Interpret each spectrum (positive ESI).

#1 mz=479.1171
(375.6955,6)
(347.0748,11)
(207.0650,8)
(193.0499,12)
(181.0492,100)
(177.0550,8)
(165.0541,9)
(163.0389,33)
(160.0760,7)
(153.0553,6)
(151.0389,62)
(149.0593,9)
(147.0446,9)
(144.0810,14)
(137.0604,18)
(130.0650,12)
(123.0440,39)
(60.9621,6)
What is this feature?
Best ion formula, uncertain: C22H23O12+. tR 9.5 min.
Assigned peaks: 123.0440 C7H7O2+; 137.0604 C8H9O2+; 147.0446 C9H7O2+; 149.0593 C9H9O2+; 151.0389 C8H7O3+; 153.0553 C8H9O3+; 163.0389 C9H7O3+; 165.0541 C9H9O3+; 177.0550 C10H9O3+; 181.0492 C9H9O4+; 193.0499 C10H9O4+; 207.0650 C11H11O4+; 347.0748 C17H15O8+

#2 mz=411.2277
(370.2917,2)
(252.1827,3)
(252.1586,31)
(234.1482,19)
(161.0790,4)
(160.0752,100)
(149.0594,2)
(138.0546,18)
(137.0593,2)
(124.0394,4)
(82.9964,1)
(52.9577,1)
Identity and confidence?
Tentative formulas, best first: C24H31N2O4+, score 0.88. Top candidate: [M+H]+ of C24H30N2O4. Assuming C24H31N2O4+: assigned ions: 252.1586 C14H22NO3+, 234.1482 C14H20NO2+, 160.0752 C10H10NO+, 138.0546 C7H8NO2+. tR 9.6 min.

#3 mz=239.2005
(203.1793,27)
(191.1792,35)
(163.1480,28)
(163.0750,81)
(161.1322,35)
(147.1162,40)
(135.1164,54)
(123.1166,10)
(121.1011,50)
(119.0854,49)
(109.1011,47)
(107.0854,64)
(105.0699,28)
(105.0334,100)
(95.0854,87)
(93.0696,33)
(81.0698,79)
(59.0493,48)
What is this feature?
C15H27O2+; most likely C15H26O2 as [M+H]+. No structure assigned. tR 9.7 min.
Assigned peaks: 59.0493 C3H7O+; 81.0698 C6H9+; 93.0696 C7H9+; 95.0854 C7H11+; 105.0699 C8H9+; 107.0854 C8H11+; 109.1011 C8H13+; 119.0854 C9H11+; 121.1011 C9H13+; 123.1166 C9H15+; 135.1164 C10H15+; 161.1322 C12H17+; 163.1480 C12H19+; 191.1792 C14H23+; 203.1793 C15H23+

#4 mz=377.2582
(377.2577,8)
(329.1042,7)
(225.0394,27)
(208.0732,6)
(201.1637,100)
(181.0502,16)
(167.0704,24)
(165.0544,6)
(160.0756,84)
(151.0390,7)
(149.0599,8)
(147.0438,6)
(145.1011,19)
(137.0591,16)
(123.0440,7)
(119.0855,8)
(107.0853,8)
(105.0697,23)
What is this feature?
Best ion formula, uncertain: C25H33N2O+. tR 9.6 min.
Assigned peaks: 105.0697 C8H9+; 107.0853 C8H11+; 119.0855 C9H11+; 145.1011 C11H13+; 160.0756 C10H10NO+; 201.1637 C15H21+; 377.2577 C25H33N2O+ precursor

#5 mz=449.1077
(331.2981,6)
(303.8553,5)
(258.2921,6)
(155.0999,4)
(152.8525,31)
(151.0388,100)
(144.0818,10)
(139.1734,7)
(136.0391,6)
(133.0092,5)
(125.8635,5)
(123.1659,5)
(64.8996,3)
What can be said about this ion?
Best ion formula, uncertain: C21H21O11+. tR 9.6 min.
Assigned peaks: 151.0388 C8H7O3+

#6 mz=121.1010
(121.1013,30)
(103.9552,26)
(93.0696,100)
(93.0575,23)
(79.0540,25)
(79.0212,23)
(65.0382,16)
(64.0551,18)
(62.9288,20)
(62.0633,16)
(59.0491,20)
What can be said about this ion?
The ion is C9H13+. A better scan would help confirm this. tR 9.5 min.

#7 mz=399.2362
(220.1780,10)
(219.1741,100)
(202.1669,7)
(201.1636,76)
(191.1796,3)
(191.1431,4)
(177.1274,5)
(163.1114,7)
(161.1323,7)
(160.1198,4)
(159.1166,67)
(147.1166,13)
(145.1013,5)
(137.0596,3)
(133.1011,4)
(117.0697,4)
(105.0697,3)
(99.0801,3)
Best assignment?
C21H35O7+; most likely C21H34O7 as [M+H]+. No structure assigned. Likely class: Prenol lipids. tR 9.7 min.
Assigned peaks: 133.1011 C10H13+; 145.1013 C11H13+; 147.1166 C11H15+; 159.1166 C12H15+; 161.1323 C12H17+; 163.1114 C11H15O+; 177.1274 C12H17O+; 201.1636 C15H21+; 219.1741 C15H23O+

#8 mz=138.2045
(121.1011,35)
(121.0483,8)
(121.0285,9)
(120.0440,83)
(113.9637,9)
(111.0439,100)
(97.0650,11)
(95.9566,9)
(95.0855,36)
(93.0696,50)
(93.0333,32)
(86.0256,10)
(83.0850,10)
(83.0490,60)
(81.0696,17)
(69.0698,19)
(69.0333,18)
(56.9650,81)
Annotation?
Not annotated. tR 9.7 min.

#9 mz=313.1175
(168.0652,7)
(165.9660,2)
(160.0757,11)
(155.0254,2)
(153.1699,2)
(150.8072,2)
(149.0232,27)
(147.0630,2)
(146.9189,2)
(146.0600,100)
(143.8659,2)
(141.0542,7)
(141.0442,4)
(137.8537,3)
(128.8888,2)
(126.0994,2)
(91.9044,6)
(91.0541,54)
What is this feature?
Tentative formulas, best first: C17H17N2O4+, score 0.82. Top candidate: [M+H]+ of C17H16N2O4. Assuming C17H17N2O4+: peaks explained: 168.0652 C8H10NO3+, 160.0757 C10H10NO+, 149.0232 C8H5O3+, 146.0600 C9H8NO+, 141.0542 C7H9O3+, 141.0442 C9H5N2+, 91.0541 C7H7+. tR 9.5 min.

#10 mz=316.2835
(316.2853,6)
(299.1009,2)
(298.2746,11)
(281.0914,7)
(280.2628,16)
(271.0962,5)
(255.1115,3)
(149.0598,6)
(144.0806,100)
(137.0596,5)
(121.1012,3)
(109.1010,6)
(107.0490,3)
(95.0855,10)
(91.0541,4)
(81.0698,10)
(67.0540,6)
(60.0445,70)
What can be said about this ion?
Best ion formula, uncertain: C18H38NO3+. tR 9.7 min.

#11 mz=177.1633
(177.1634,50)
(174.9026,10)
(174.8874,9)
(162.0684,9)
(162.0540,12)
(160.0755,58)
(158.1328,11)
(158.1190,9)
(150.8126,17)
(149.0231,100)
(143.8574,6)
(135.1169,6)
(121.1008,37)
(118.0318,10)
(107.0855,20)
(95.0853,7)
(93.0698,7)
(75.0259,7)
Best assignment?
Best ion formula, uncertain: C13H21+. Some main peaks are unassigned, so the spectrum may be mixed. tR 9.7 min.

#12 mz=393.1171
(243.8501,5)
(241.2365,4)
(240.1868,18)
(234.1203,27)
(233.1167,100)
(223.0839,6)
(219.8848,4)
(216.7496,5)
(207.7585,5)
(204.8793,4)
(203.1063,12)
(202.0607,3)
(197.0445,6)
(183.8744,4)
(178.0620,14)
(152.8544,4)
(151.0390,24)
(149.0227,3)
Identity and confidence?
C19H21O9+; most likely C19H20O9 as [M+H]+. No structure assigned. A better scan would help confirm this. tR 9.5 min.
Assigned peaks: 151.0390 C8H7O3+; 178.0620 C10H10O3+•; 197.0445 C9H9O5+; 203.1063 C13H15O2+; 233.1167 C14H17O3+
Structure candidates for C19H20O9 [M+H]+, most likely first: COc1cc(C(=O)C(CO)Oc2c(OC)cc(C(=O)O)cc2OC)ccc1O (in silico) (0.16); something else (0.84)

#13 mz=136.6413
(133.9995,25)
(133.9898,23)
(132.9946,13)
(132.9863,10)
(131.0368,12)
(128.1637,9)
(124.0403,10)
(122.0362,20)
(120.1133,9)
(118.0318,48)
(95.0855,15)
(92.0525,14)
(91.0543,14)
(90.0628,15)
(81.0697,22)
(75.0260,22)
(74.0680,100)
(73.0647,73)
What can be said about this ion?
Not annotated. tR 9.7 min.

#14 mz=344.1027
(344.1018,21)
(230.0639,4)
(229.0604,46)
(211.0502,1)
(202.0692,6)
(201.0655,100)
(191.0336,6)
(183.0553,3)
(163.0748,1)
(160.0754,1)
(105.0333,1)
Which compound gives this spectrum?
Tentative formulas, best first: C15H17F3N3OS+, score 0.63. Top candidate: [M+H]+ of C15H16F3N3OS. Assuming C15H17F3N3OS+: assigned ions: 201.0655 C6H12F3N2S+, 191.0336 C8H9F2OS+. tR 9.6 min.

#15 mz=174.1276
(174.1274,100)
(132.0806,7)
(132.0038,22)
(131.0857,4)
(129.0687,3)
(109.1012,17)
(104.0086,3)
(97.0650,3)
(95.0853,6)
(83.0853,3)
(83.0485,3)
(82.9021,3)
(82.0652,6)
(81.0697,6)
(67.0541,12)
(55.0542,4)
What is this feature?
The ion is C12H16N+. A better scan would help confirm this. tR 9.6 min.
Assigned peaks: 55.0542 C4H7+; 67.0541 C5H7+; 81.0697 C6H9+; 82.0652 C5H8N+; 83.0853 C6H11+; 95.0853 C7H11+; 109.1012 C8H13+; 129.0687 C10H9+; 131.0857 C10H11+; 132.0806 C9H10N+; 174.1274 C12H16N+ precursor

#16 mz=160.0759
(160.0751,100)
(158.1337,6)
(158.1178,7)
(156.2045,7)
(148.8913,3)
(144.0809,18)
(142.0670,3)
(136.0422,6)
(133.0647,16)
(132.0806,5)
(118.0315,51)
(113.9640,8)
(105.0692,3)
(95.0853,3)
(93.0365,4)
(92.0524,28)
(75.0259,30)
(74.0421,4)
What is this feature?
Mass differences fit HCN to 133.0647. Low-mass fragments fit 144.0809 C10H10N+, 132.0806 C9H10N+, 105.0692 C8H9+, 95.0853 C7H11+. tR 9.5 min.

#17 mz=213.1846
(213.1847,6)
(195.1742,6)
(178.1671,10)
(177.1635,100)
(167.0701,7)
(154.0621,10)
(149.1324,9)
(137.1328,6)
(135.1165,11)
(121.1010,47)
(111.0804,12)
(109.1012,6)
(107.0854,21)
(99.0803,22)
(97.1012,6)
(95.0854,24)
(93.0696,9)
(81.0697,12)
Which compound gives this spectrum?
C13H25O2+; most likely C13H24O2 as [M+H]+. No structure assigned. tR 9.7 min.
Assigned peaks: 81.0697 C6H9+; 93.0696 C7H9+; 95.0854 C7H11+; 97.1012 C7H13+; 99.0803 C6H11O+; 107.0854 C8H11+; 109.1012 C8H13+; 111.0804 C7H11O+; 135.1165 C10H15+; 137.1328 C10H17+; 149.1324 C11H17+; 177.1635 C13H21+; 195.1742 C13H23O+; 213.1847 C13H25O2+ precursor

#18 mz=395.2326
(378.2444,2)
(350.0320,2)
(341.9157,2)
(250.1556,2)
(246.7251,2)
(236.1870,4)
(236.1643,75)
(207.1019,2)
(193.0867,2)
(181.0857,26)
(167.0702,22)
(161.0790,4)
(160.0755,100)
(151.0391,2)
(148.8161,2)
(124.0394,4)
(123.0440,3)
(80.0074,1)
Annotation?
Best ion formula, uncertain: C24H31N2O3+. tR 9.6 min.
Assigned peaks: 160.0755 C10H10NO+; 167.0702 C9H11O3+; 181.0857 C10H13O3+; 236.1643 C14H22NO2+

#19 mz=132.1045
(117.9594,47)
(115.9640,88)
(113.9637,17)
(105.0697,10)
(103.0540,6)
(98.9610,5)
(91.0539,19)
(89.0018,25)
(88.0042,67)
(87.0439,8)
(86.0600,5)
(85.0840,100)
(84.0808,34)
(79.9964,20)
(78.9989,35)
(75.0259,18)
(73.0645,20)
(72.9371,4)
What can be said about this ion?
Unknown. tR 9.7 min.

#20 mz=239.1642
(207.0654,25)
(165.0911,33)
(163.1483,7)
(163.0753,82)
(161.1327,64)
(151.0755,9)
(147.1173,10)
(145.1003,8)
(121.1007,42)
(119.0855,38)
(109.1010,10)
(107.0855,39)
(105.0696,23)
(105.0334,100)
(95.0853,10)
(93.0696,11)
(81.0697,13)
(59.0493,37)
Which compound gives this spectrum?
Best ion formula, uncertain: C14H23O3+. tR 9.6 min.
Assigned peaks: 59.0493 C3H7O+; 81.0697 C6H9+; 93.0696 C7H9+; 95.0853 C7H11+; 105.0334 C7H5O+; 105.0696 C8H9+; 107.0855 C8H11+; 109.1010 C8H13+; 119.0855 C9H11+; 121.1007 C9H13+; 145.1003 C11H13+; 147.1173 C11H15+; 151.0755 C9H11O2+; 161.1327 C12H17+; 163.1483 C12H19+; 165.0911 C10H13O2+
Structure candidates for C14H22O3 [M+H]+, most likely first: CC(=O)OCC12CC=C(C)C(C(C)OC1)C2C (0.18); COC(=O)C1CCC2(C)CCC(=O)C(C)C2C1 (0.06); something else (0.76)

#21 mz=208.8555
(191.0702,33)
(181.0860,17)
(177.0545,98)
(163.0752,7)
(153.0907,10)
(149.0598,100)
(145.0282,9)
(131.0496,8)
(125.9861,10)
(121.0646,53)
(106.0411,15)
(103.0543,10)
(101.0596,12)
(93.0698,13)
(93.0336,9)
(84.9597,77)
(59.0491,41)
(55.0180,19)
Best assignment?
Not annotated. tR 9.5 min.

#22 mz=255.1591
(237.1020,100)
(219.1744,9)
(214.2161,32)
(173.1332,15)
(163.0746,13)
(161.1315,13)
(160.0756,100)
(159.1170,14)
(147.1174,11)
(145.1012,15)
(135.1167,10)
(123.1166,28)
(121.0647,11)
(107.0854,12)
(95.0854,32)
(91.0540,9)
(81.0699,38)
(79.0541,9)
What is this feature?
Best ion formula, uncertain: C14H23O4+. tR 9.6 min.

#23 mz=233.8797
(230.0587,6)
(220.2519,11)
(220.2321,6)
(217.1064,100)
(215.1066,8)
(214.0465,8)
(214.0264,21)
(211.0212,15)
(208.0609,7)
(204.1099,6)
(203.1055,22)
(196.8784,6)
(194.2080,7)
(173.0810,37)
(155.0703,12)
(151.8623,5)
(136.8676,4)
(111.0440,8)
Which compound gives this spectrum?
Unassigned. tR 9.5 min.

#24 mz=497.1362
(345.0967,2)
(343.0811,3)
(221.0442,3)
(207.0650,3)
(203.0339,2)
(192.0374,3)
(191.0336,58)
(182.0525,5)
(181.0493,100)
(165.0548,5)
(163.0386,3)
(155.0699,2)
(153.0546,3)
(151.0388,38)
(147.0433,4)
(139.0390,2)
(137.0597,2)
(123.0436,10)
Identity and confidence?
Tentative formulas, best first: C25H25N2O7S+, score 0.10. tR 9.6 min.

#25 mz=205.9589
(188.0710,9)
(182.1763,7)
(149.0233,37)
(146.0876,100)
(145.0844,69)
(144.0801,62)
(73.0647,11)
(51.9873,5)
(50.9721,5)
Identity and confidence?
Best ion formula, uncertain: C7H6Cl2NS+. Some main peaks are unassigned, so the spectrum may be mixed. tR 9.5 min.

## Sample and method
Organisms in the study include: Aspergillaceae sp., Meruliaceae sp.
Mass spectrometer: Q Exactive Plus
Extract: 50/50 methanol/water
Material: unwetted wood shavings
Dataset: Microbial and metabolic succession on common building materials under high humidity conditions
